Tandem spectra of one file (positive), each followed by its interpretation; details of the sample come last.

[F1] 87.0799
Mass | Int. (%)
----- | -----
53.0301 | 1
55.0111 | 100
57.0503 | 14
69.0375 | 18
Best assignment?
Ion formula C5H11O+; adduct and structure open. A better scan would help confirm this. Much of the strong signal is not assigned to this ion. Retention 13.4 min.

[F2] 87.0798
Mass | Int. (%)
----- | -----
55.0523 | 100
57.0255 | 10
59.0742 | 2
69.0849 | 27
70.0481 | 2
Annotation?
Tentative composition C5H11O+. A better scan would help confirm this. Much of the strong signal is not assigned to this ion. Retention 13.6 min.

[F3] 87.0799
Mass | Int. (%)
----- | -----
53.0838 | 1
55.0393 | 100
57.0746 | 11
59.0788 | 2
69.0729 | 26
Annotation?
Ion formula C5H11O+; adduct and structure open. A better scan would help confirm this. Much of the strong signal is not assigned to this ion. Retention 13.5 min.

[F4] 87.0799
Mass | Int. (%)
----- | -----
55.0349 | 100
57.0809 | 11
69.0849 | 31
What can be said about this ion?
Tentative composition C5H11O+. A better scan would help confirm this. Much of the strong signal is not assigned to this ion. Retention 13.6 min.

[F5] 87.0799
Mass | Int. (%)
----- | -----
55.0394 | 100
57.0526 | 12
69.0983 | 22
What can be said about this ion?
Tentative composition C5H11O+. A better scan would help confirm this. Much of the strong signal is not assigned to this ion. Retention 13.4 min.

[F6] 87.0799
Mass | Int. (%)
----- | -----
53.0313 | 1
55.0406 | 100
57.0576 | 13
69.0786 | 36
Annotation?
Ion formula C5H11O+; adduct and structure open. A better scan would help confirm this. Much of the strong signal is not assigned to this ion. Retention 13.7 min.

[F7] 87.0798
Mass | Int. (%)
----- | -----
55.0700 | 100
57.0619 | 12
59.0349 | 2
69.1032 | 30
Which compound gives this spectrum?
Tentative composition C5H11O+. A better scan would help confirm this. Much of the strong signal is not assigned to this ion. Retention 13.6 min.

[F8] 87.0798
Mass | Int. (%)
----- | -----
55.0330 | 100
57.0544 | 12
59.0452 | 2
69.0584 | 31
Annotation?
Tentative composition C5H11O+. A better scan would help confirm this. Much of the strong signal is not assigned to this ion. Retention 13.6 min.

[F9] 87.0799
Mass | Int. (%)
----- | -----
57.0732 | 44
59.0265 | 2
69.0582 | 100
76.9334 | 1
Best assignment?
Tentative composition C5H11O+. A better scan would help confirm this. Much of the strong signal is not assigned to this ion. Retention 13.5 min.

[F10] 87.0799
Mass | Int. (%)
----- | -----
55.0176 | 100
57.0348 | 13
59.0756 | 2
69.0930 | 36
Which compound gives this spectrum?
Tentative composition C5H11O+. A better scan would help confirm this. Much of the strong signal is not assigned to this ion. Retention 13.7 min.

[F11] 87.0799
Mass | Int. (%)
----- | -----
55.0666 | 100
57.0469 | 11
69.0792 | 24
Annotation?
Tentative composition C5H11O+. A better scan would help confirm this. Much of the strong signal is not assigned to this ion. Retention 13.4 min.

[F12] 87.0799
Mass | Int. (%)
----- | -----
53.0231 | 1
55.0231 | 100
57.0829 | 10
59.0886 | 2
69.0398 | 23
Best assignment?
Tentative composition C5H11O+. A better scan would help confirm this. Much of the strong signal is not assigned to this ion. Retention 13.5 min.

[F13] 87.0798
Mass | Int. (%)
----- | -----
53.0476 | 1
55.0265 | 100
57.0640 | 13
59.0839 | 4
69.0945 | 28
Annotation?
Tentative composition C5H11O+. A better scan would help confirm this. Much of the strong signal is not assigned to this ion. Retention 13.5 min.

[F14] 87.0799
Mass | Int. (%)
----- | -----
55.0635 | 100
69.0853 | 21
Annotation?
Tentative composition C5H11O+. A better scan would help confirm this. Much of the strong signal is not assigned to this ion. Retention 13.5 min.

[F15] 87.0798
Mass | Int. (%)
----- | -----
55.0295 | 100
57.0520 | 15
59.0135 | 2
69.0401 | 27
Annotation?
Tentative composition C5H11O+. A better scan would help confirm this. Much of the strong signal is not assigned to this ion. Retention 13.5 min.

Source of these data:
Sample origin: Homo sapiens
MS platform: LTQ Orbitrap Velos (Thermo Scientific)
Preparation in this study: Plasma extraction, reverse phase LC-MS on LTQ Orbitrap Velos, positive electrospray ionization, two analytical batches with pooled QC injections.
Sample: material: maternal plasma
Project: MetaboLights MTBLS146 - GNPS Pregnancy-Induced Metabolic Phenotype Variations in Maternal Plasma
